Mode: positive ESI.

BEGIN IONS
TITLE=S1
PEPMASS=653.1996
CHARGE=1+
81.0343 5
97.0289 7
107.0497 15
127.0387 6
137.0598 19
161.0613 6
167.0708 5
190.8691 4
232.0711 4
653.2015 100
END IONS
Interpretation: Small ions: 107.0497 C7H7O+, 97.0289 C5H5O2+, 81.0343 C5H5O+. Formula: undetermined. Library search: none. RT = 14.2 min

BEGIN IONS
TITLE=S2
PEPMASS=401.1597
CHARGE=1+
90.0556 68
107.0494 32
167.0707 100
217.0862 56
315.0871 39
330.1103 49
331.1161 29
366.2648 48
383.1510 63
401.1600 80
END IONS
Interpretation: Mass differences fit H2O to 383.1510. Peaks explained: 383.1510 C22H23O6+, 315.0871 C17H15O6+, 217.0862 C13H13O3+, 167.0707 C9H11O3+. Best ion formula, uncertain: C22H25O7+. RT = 14.2 min.
Chance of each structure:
syringaresinol, COc1cc(C2OCC3C(c4cc(OC)c(O)c(OC)c4)OCC23)cc(OC)c1O as [M+H-H2O]+ (0.30)
COc1cc(C2OCC3C(c4ccc5c(c4C)OCO5)OCC23)cc(OC)c1O as [M+H]+ (in silico) (0.03)
not listed (0.67)

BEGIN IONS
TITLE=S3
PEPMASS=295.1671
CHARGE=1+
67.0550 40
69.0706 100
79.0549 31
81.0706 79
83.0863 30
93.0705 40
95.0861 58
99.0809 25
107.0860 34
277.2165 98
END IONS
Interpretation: Small ions: 95.0861 C7H11+, 81.0706 C6H9+, 69.0706 C5H9+. Formula: undetermined. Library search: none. RT = 14.2 min

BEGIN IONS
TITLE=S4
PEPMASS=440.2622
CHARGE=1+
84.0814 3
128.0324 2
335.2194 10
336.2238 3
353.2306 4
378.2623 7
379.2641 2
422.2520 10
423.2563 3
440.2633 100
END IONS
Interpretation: Mass differences fit H2O to 422.2520. Assigned ions: 422.2520 C21H37NNaO6+, 378.2623 C20H37NNaO4+, 353.2306 C18H34NaO5+. Ion C21H39NNaO7+, likely [M+Na]+ of C21H39NO7; structure open. RT = 14.2 min

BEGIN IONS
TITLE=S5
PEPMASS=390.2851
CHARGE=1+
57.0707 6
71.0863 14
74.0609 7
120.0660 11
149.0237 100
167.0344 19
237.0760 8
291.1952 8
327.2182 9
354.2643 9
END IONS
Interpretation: Ion C20H40NO6+, likely [M+H]+ of C20H39NO6; structure open. A better scan would help confirm this. RT = 14.1 min

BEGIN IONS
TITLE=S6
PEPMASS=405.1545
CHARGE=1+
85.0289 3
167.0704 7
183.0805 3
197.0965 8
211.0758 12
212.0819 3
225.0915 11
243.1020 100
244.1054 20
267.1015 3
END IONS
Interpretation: Mass differences fit C6H10O5 to 243.1020, C6H12O6 to 225.0915. Ion C21H25O8+, likely [M+H]+ of C21H24O8; structure open. RT = 14.2 min

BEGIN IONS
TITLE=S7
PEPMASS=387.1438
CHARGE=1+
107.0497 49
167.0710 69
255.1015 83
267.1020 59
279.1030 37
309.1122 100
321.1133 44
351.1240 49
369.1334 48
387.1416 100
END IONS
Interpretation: Mass differences fit H2O to 369.1334, 2 H2O to 351.1240, C5H8O4 to 255.1015. Small ions: 167.0710 C9H11O3+, 107.0497 C7H7O+. Formula: undetermined. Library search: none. RT = 14.2 min

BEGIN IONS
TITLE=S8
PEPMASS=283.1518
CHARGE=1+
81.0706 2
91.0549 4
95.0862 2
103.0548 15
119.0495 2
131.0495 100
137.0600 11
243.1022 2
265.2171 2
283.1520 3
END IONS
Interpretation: Best ion formula, uncertain: C13H24NaO5+. The call may need more than this one scan. RT = 14.1 min

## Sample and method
Organism or sample type: Cyrtopodium glutiniferum
Instrument: Q Exactive Plus
Preparation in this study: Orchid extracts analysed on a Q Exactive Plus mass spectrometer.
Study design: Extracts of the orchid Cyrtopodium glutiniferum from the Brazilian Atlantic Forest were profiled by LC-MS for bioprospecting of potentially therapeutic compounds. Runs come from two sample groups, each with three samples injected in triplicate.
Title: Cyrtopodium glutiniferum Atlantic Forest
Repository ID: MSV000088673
